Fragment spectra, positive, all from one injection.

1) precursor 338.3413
256.263 999 C16H34NO+ (C6H10 lost)
257.265 264
338.341 183 C22H44NO+ (precursor)
336.329 142
256.323 31
196.210 27
199.963 25
258.269 25
294.267 22
Identity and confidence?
[M+H]+ of C22H43NO; a weak lead is N-cyclohexylhexadecanamide, CCCCCCCCCCCCCCCC(=O)NC1CCCCC1 or something close to it. A better scan would help confirm this. Estimated probability 0.67. Retention 9.1 min.
Candidates for C22H43NO [M+H]+, with the chance of each: N-cyclohexylhexadecanamide, CCCCCCCCCCCCCCCC(=O)NC1CCCCC1 67%; other 33%

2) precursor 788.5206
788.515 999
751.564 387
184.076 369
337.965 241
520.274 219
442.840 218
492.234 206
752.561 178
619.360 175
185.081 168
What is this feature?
Ion formula C43H76NNaO8P+; adduct and structure open. Another ion of the same compound would help confirm this. Retention 8.9 min.

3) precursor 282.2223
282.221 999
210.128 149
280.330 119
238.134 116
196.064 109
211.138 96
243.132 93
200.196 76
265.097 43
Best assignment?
Best ion formula, uncertain: C20H28N+. A better scan would help confirm this. Retention 8.4 min.

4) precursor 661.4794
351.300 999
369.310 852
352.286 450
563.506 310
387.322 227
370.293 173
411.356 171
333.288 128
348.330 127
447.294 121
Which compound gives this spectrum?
Probably PA 33:1, C36H69O8P, as [M+H]+. Retention 8.9 min.

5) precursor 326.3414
326.342 999 C21H44NO+ (precursor)
256.263 438 C16H34NO+ (C5H10 lost)
257.267 52
258.270 33
257.313 18
178.099 16
200.202 14
281.189 14
169.983 14
184.130 14
Which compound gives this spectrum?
[M+H]+ of C21H43NO; a weak lead is amylamine-C16:0, CCCCCCCCCCCCCCCC(=O)NCCCCC or something close to it. A better scan would help confirm this. Estimated probability 0.67. Retention 9.1 min.
Candidates for C21H43NO [M+H]+, with the chance of each: amylamine-C16:0, CCCCCCCCCCCCCCCC(=O)NCCCCC 20%; other 80%

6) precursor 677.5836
385.304 999 C21H41N2O4+
367.298 700 C26H39O+
403.316 494 C21H43N2O5+
563.508 457 C39H65NO+•
386.292 431
564.516 423 C39H66NO+
377.313 348
349.282 293
353.269 276 C21H37O4+
383.330 262
Annotation?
Best ion formula, uncertain: C41H77N2O5+. A better scan would help confirm this. Estimated probability 0.75. Retention 8.9 min.
Candidates for C41H76N2O5 [M+H]+, with the chance of each: CCCCCC=CCC=CCCCCCCCCCC(=O)OC(CCCCCCCC)CCCCCCC(=O)NC(CCCN)C(=O)O 17%; other 83%

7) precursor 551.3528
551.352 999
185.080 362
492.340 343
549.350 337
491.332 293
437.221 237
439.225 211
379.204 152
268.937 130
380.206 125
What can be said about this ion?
Best ion formula, uncertain: C29H52NaO8+. A better scan would help confirm this. Retention 9.0 min.

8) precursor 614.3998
343.206 999 C25H27O+
295.205 357 C21H27O+
312.300 230
307.168 129 C21H23O2+
311.293 111 C20H39O2+
344.214 95
611.381 91
271.220 80
464.255 79
463.267 73
Identity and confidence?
Best ion formula, uncertain: C43H52NO2+. A better scan would help confirm this. Estimated probability 0.69. Retention 9.0 min.

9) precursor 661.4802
351.302 999 C21H39N2O2+
369.312 980 C21H41N2O3+
352.284 769 C21H38NO3+
563.505 513
411.356 424
237.218 422
387.321 294 C21H43N2O4+
333.288 204 C21H37N2O+
447.302 140
564.501 126
Which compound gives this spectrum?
Best ion formula, uncertain: C38H65N2O7+. A better scan would help confirm this. Estimated probability 0.75. Retention 8.9 min.

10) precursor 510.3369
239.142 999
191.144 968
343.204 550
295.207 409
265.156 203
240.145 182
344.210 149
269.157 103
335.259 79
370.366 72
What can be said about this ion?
Best ion formula, uncertain: C35H44NO2+. A better scan would help confirm this. Retention 8.3 min.

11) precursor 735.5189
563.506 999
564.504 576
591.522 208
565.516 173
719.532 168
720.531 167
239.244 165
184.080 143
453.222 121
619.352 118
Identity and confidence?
Ion formula C39H76O10P+; adduct and structure open. A better scan would help confirm this. Retention 8.8 min.

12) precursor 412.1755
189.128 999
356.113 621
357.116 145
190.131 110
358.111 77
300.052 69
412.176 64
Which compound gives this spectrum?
Reads as metal adduct ion. Estimated probability 0.54. Retention 9.0 min.

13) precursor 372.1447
316.084 999 C17H18NOS2+ (C4H8 lost)
372.143 595 C21H26NOS2+ (precursor)
260.022 404
318.078 134
260.251 123
261.029 122
191.144 77
187.115 73 C10H19OS+
315.157 60
331.213 50
What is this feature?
Likely formula C21H25NOS2 ([M+H]+, ion C21H26NOS2+). A better scan would help confirm this. Estimated probability 0.87. Retention 8.3 min.
Candidates for C21H25NOS2 [M+H]+, with the chance of each: CC(C)(C)c1cc(Sc2nc3ccccc3s2)cc(C(C)(C)C)c1O (in silico) 15%; CC(C)(C)c1cc(Sc2nc3ccccc3s2)c(O)c(C(C)(C)C)c1 (in silico) 3%; other 82%

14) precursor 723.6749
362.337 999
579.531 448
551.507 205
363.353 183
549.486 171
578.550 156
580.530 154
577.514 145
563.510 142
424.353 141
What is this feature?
Best ion formula, uncertain: C48H87N2O2+. Another ion of the same compound would help confirm this. Some main peaks are unassigned, so the spectrum may be mixed. Retention 8.9 min.

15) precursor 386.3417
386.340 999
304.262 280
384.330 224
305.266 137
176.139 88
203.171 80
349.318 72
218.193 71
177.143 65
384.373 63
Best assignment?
Best ion formula, uncertain: C26H44NO+. A better scan would help confirm this. Retention 9.0 min.

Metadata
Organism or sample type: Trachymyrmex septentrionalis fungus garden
MS platform: maXis
Extract: dichloromethane/methanol
Method: C18 reversed phase, ESI, maXis Q-TOF
Material: fungus garden
Title: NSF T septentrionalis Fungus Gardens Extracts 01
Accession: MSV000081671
